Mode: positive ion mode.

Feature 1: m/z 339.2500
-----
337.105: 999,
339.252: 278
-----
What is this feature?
Best ion formula, uncertain: C18H36NaO4+. This scan alone may not settle the call. Much of the strong signal is not assigned to this ion. Elutes at 5.5 min.

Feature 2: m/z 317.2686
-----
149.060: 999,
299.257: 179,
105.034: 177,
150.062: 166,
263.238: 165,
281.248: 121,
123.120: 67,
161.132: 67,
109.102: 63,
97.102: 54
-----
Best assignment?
Likely formula C18H36O4 ([M+H]+, ion C18H37O4+). Elutes at 5.5 min.

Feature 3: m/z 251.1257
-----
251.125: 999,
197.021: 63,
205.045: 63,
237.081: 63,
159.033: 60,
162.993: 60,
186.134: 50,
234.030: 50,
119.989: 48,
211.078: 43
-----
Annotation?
Best ion formula, uncertain: C12H20NaO4+. This scan alone may not settle the call. Elutes at 5.5 min.

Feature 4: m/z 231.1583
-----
101.023: 999 C4H5O3+,
157.086: 306 C8H13O3+,
158.090: 58,
129.056: 47,
195.102: 46,
206.978: 43,
101.113: 42,
105.033: 39,
209.115: 38,
85.105: 37
-----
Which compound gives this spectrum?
[M+H]+ of C12H22O4; best candidate, uncertain: Dibutyl succinate, CCCCOC(=O)CCC(=O)OCCCC. This scan alone may not settle the call. Elutes at 5.5 min.
Ranked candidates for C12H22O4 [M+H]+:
Dibutyl succinate, CCCCOC(=O)CCC(=O)OCCCC 0.69
Diisobutyl succinate, CC(C)COC(=O)CCC(=O)OCC(C)C 0.04
other 0.27

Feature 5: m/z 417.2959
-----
312.253: 999 C18H34NO3+,
399.283: 462 C21H39N2O5+,
106.051: 266,
237.222: 266 C16H29O+,
415.270: 263,
163.073: 256,
417.299: 240 precursor,
145.062: 170,
284.262: 164,
266.228: 146
-----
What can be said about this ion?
Best ion formula, uncertain: C21H41N2O6+. Elutes at 5.5 min.

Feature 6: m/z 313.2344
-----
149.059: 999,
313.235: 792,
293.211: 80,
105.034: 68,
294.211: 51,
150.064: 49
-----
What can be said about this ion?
Best ion formula, uncertain: C16H34NaO4+. Another ion of the same compound would help confirm this. Elutes at 5.6 min.

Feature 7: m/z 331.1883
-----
149.059: 999 C9H9O2+,
331.192: 324 precursor,
163.076: 123 C10H11O2+,
150.062: 73
-----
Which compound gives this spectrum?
Best ion formula, uncertain: C20H27O4+. This scan alone may not settle the call. Elutes at 5.6 min.

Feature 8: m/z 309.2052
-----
193.122: 999 C12H17O2+,
194.126: 200,
291.248: 159,
291.192: 125,
293.214: 96,
123.043: 83 C7H7O2+,
259.029: 64,
157.124: 52,
211.161: 52,
178.124: 50
-----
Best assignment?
Composition C18H29O4+; not identified further. This scan alone may not settle the call. Elutes at 5.6 min.

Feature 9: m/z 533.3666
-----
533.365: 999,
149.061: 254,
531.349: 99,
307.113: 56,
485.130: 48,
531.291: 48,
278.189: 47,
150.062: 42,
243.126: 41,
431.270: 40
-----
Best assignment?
Formula: undetermined. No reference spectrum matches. Elutes at 5.6 min.

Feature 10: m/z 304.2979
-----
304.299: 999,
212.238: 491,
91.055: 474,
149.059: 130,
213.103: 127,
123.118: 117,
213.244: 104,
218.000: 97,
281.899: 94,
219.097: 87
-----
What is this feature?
Composition C21H38N+; not identified further. This scan alone may not settle the call. Elutes at 5.7 min.

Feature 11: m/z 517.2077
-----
149.060: 999 C9H9O2+,
193.084: 361 C9H11N3O2+•,
233.078: 265 C8H13N2O6+,
515.372: 247,
307.095: 139 C19H15O4+,
391.207: 100,
299.263: 90,
150.057: 86,
351.135: 86,
150.070: 75
-----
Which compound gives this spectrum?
Best ion formula, uncertain: C28H29N4O6+. Elutes at 5.7 min.
Ranked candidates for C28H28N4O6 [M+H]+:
CCOC(=O)c1cc2c(=O)n3ccccc3nc2n(CC2CCCO2)c1=NC(=O)c1ccc(OCC)cc1 0.13
CCOC(=O)c1cc2c(=O)n3ccccc3nc2n(CC2CCCO2)c1=NC(=O)c1ccccc1OCC 0.04
other 0.83

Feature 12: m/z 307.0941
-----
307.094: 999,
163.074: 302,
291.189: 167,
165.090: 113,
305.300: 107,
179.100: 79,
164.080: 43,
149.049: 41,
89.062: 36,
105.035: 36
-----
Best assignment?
Best ion formula, uncertain: C17H16NaO4+. Elutes at 5.7 min.

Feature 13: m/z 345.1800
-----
345.182: 999 precursor,
163.075: 771 C10H11O2+,
105.033: 216 C7H5O+,
289.118: 141 C15H17N2O4+,
106.039: 92,
197.805: 62,
233.048: 51,
155.908: 44,
308.120: 43,
135.115: 42
-----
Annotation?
Best ion formula, uncertain: C19H25N2O4+. Elutes at 5.7 min.

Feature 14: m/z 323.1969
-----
137.001: 999 C3H6O4P+,
155.008: 240,
267.132: 236,
211.072: 222 C7H16O5P+,
323.193: 176,
268.137: 111,
321.202: 88,
307.265: 67,
273.133: 61,
165.064: 58
-----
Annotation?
Best ion formula, uncertain: C15H32O5P+. This scan alone may not settle the call. Elutes at 5.7 min.
Ranked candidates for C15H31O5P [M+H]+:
(1-dodecoxy-1-oxopropan-2-yl)phosphonic acid, CCCCCCCCCCCCOC(=O)C(C)P(=O)(O)O 0.16
butyl 3-dibutoxyphosphorylpropanoate, CCCCOC(=O)CCP(=O)(OCCCC)OCCCC 0.04
(3-dodecoxy-3-oxopropyl)phosphonic acid, CCCCCCCCCCCCOC(=O)CCP(=O)(O)O 0.03
butyl 3-[bis[(2-methylpropan-2-yl)oxy]phosphoryl]propanoate, CCCCOC(=O)CCP(=O)(OC(C)(C)C)OC(C)(C)C 0.03
other 0.74

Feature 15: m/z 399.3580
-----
296.295: 999 C19H38NO+,
357.147: 179,
379.314: 152,
113.100: 125,
297.299: 119,
397.287: 119,
255.051: 117,
399.355: 100 precursor,
93.040: 98,
163.081: 92
-----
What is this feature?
Likely formula C23H46N2O3 ([M+H]+, ion C23H47N2O3+). Likely class: Carboxylic acids and derivatives. Elutes at 5.7 min.
Ranked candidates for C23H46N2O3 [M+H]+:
pendecamaine, CCCCCCCCCCCCCCCC(=O)NCCC[N+](C)(C)CC(=O)[O-] 0.47
other 0.53

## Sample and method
Source: Homo sapiens
Instrument: maXis
Sample metadata: material: feces
Project: Danone fermentation study
